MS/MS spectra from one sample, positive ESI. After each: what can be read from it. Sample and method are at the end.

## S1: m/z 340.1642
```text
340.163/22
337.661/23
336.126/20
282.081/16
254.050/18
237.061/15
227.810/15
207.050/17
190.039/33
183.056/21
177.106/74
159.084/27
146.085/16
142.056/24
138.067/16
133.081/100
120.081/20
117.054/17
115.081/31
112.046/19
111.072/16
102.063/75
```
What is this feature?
Fragments with one fitting formula: 120.081 C8H10N+, 117.054 C5H9O3+. Retention time: 162 s.

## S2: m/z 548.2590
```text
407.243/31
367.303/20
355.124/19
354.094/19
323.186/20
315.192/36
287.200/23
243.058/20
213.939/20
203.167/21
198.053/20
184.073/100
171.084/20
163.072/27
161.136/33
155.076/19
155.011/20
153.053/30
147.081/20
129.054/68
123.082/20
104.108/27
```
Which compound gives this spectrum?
Mass differences fit C2H8NO4P to 407.243. Fragments with one fitting formula: 104.108 C5H14NO+. Retention time: 236 s.

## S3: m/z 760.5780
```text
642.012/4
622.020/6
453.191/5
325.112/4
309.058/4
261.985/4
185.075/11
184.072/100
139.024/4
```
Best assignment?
Likely formula C42H82NO8P ([M+H]+, ion C42H83NO8P+). (p = 0.73). Retention time: 283 s.

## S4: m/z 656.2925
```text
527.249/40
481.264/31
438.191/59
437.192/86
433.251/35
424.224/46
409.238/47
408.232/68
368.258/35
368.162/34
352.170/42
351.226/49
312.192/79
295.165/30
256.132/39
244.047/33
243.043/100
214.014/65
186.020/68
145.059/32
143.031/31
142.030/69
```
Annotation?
Mass differences fit C5H7NO3 to 527.249. Fragments with one fitting formula: 145.059 C5H9N2O3+. Retention time: 295 s.

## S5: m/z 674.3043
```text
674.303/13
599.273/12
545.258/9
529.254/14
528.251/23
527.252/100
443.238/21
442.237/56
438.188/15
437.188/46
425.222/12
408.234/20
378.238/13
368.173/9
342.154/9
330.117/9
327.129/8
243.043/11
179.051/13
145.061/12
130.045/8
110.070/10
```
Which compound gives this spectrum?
Candidate ion formulas, none certain: C38H48N3O4S2+ 0.18. Mass differences fit C2H5NO2 to 599.273. Retention time: 295 s.

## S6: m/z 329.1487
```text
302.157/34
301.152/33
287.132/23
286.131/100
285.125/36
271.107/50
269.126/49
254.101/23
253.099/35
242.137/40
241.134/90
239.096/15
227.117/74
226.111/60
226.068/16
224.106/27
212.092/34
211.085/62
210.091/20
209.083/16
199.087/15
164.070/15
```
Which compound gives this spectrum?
Likely formula C18H20N2O4 ([M+H]+, ion C18H21N2O4+). (p = 0.80). Retention time: 302 s.
Assigned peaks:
  164.070 = C9H10NO2+
  199.087 = C12H11N2O+
  210.091 = C14H12NO+
  211.085 = C13H11N2O+
  212.092 = C10H14NO4+
  224.106 = C15H14NO+
  227.117 = C14H15N2O+
  241.134 = C15H17N2O+
  269.126 = C16H17N2O2+
  271.107 = C15H15N2O3+
  301.152 = C17H21N2O3+
Chance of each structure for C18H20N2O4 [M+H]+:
  COC(=O)C(=Cc1ccc(-n2cnc(C)c2)c(OC)c1)CCC=O 8%
  COc1cc(C=C(C(=O)O)C(C)C(C)=O)ccc1-n1cnc(C)c1 7%
  COc1cc(C=C(CCC(C)=O)C(=O)O)ccc1-n1cnc(C)c1 4%
  something else 81%

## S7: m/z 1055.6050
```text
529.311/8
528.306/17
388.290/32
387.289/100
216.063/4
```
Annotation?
Tentatively the lipid LPE 22:5 (C27H46NO7P, [2M+H]+). This ion alone may not settle the call. (p = 0.56). Retention time: 348 s.

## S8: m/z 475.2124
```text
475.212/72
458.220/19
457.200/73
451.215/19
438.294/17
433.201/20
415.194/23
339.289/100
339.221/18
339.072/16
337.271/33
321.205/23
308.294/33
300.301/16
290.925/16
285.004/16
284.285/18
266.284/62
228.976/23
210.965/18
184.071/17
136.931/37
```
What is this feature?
Mass differences fit H2O to 457.200, C2H2O to 433.201, C2H4O2 to 415.194. Retention time: 368 s.

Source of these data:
Organism: Homo sapiens
Acquired on: maXis
Sample: method: organic extract, maXis; material: gastrointestinal mucosal biopsy or stool
Project: Human dataset
Keywords: Human, Gastrointestinal tract
